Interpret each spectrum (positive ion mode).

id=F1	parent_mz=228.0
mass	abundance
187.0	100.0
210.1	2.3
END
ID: Reads as inorganic or metal-containing ion. Confidence 0.65. It comes off at 8.6 min. Collision energy 35.

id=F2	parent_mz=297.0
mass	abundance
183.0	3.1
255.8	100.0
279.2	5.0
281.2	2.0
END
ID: Reads as inorganic or metal-containing ion. Confidence 0.65. It comes off at 9.2 min. Collision energy 35.

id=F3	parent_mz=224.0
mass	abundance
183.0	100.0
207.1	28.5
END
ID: Reads as inorganic or metal-containing ion. A better scan would help confirm this. Confidence 0.78. The spectrum may be mixed. It comes off at 8.1 min. Collision energy 35.

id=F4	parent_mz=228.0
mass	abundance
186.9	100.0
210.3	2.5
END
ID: Reads as inorganic or metal-containing ion. Confidence 0.65. It comes off at 8.2 min. Collision energy 35.

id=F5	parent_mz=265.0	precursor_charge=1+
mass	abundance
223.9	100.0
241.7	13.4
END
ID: Reads as inorganic or metal-containing ion. A better scan would help confirm this. Confidence 0.78. It comes off at 9.2 min. Collision energy 35.

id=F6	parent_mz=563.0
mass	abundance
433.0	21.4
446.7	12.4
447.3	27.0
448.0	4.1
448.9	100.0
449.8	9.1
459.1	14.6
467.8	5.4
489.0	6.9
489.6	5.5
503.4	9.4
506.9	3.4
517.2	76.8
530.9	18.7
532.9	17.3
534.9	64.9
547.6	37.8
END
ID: Reads as inorganic or metal-containing ion. Confidence 0.65. It comes off at 9.3 min. Collision energy 35.

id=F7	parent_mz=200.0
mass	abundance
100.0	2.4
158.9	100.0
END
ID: Reads as inorganic or metal-containing ion. Confidence 0.65. The spectrum may be mixed. It comes off at 8.6 min. Collision energy 35.

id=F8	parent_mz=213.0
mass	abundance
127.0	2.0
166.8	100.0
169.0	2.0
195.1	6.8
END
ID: Reads as inorganic or metal-containing ion. Confidence 0.65. It comes off at 9.2 min. Collision energy 35.

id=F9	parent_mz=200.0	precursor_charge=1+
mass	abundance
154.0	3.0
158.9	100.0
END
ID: Reads as inorganic or metal-containing ion. Confidence 0.65. The spectrum may be mixed. It comes off at 8.3 min. Collision energy 35.

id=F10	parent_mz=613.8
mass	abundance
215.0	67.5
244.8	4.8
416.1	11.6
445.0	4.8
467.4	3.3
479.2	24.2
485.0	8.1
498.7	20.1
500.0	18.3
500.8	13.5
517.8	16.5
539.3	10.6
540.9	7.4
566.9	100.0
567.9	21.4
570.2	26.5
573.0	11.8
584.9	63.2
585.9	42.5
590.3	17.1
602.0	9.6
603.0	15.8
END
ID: Reads as inorganic or metal-containing ion. Confidence 0.65. The spectrum may be mixed. It comes off at 9.4 min. Collision energy 35.

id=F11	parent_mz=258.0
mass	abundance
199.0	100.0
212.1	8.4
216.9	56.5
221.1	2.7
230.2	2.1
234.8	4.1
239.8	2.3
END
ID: Reads as inorganic or metal-containing ion. A better scan would help confirm this. Confidence 0.78. The spectrum may be mixed. It comes off at 9.3 min. Collision energy 35.

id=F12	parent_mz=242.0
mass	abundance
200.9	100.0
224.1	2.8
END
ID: Reads as inorganic or metal-containing ion. Confidence 0.65. The spectrum may be mixed. It comes off at 9.0 min. Collision energy 35.

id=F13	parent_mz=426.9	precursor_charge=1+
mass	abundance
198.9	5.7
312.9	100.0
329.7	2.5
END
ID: Reads as inorganic or metal-containing ion. Confidence 0.65. It comes off at 9.4 min. Collision energy 35.

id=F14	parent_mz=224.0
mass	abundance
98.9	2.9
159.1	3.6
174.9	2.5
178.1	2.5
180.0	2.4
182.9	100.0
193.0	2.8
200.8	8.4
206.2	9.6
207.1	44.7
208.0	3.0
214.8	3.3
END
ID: Reads as inorganic or metal-containing ion. A better scan would help confirm this. Confidence 0.78. The spectrum may be mixed. It comes off at 8.1 min. Collision energy 35.

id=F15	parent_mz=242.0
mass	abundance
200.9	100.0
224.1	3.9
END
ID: Reads as inorganic or metal-containing ion. Confidence 0.65. It comes off at 8.1 min. Collision energy 35.

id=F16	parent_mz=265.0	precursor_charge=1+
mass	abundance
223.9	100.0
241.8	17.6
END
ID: Reads as inorganic or metal-containing ion. Confidence 0.80. It comes off at 9.2 min. Collision energy 35.

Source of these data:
Listed for the study as a whole: food metagenome, blank sample
Acquired on: LTQ-FT (Thermo Fisher Scientific)
This injection: food: Yogurt; organism: food metagenome
Dataset: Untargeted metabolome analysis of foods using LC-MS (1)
